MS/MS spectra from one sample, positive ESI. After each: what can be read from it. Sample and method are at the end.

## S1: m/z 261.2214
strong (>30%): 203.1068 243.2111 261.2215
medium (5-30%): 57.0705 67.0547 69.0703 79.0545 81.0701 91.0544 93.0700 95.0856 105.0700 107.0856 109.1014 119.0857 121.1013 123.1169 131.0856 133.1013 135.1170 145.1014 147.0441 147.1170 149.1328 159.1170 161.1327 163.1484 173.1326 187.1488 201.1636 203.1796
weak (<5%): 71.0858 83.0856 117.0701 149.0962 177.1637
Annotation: Mass differences fit H2O to 243.2111. Composition C18H29O+; not identified further. Retention time: 5.0 min.

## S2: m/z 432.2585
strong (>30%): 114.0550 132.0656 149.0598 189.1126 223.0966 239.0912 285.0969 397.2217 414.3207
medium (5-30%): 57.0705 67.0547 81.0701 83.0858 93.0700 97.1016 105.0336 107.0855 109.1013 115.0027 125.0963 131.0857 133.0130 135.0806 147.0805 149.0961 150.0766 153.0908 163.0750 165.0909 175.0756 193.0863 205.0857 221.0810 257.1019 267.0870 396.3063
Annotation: Mass differences fit H2O + NH3 to 397.2217. Small ions: 132.0656 C5H10NO3+, 125.0963 C8H13O+, 115.0027 C4H3O4+, 114.0550 C5H8NO2+, 109.1013 C8H13+. Formula: undetermined. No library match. Retention time: 5.3 min.

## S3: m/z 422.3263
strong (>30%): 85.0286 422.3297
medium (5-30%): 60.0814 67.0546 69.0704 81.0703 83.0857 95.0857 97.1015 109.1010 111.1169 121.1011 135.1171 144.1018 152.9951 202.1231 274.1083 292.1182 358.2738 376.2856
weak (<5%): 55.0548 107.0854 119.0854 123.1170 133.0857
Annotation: Small ions: 95.0857 C7H11+, 85.0286 C4H5O2+, 81.0703 C6H9+, 67.0546 C5H7+, 60.0814 C3H10N+. Possible markers: 85.0286 (the acylcarnitine marker). Candidate ion formulas, none certain: C25H44NO4+ 0.87. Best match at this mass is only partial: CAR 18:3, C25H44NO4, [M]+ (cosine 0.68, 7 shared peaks). Retention time: 5.3 min.

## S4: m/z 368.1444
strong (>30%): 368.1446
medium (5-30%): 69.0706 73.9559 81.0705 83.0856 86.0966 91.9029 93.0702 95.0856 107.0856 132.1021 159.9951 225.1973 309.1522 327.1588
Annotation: Small ions: 132.1021 C6H14NO2+, 95.0856 C7H11+, 86.0966 C5H12N+, 83.0856 C6H11+, 81.0705 C6H9+. Possible markers: 86.0966 (leucine or isoleucine immonium). Formula: undetermined. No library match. Retention time: 5.3 min.

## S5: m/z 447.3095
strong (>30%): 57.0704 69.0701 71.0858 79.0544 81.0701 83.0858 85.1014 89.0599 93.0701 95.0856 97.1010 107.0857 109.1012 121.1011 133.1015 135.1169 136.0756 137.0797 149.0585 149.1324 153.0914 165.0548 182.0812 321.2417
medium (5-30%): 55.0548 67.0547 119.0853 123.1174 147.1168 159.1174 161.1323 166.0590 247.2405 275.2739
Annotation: Small ions: 135.1169 C10H15+, 121.1011 C9H13+, 95.0856 C7H11+, 71.0858 C5H11+, 57.0704 C4H9+. Formula: undetermined. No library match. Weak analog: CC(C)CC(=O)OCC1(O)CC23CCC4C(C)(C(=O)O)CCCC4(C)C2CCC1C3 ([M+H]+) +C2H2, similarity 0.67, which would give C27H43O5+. Retention time: 6.1 min.

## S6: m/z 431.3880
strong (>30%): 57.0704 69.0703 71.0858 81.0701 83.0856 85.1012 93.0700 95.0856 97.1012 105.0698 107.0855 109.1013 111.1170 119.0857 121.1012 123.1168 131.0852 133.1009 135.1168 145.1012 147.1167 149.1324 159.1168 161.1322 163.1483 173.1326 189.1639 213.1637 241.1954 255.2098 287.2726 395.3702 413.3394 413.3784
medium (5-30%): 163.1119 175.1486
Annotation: Mass differences fit H2O to 413.3784. Main product ions: 147.1167 C11H15+, 107.0855 C8H11+, 95.0856 C7H11+. C29H51O2+; most likely C29H50O2 as [M+H]+. No structure assigned. Class: Steroids and steroid derivatives. Retention time: 6.4 min.

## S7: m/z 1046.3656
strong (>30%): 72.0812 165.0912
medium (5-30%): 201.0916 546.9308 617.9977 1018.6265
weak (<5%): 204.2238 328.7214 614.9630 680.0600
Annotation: Small ions: 165.0912 C10H13O2+, 72.0812 C4H10N+. Formula: undetermined. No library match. Retention time: 6.7 min.

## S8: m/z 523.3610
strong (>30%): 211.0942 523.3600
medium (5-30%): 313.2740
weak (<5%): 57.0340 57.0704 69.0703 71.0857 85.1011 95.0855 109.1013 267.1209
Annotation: Main product ions: 313.2740 C19H37O3+, 211.0942 C9H16NaO4+, 57.0704 C4H9+. Ion formula probably C28H52NaO7+. Retention time: 6.7 min.

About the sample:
Sample origin: Homo sapiens
MS platform: Q Exactive
Preparation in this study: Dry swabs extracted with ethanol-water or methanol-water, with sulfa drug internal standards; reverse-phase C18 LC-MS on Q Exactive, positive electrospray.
Extract: ethanol-water (9:1)
Material: feces swab
Treatment: bacteriophage therapy with antibiotics
Time: day 14
Clinical group: Staphylococcus aureus device infection
Method: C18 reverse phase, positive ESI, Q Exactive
Data set: Bacteriophage
Tags: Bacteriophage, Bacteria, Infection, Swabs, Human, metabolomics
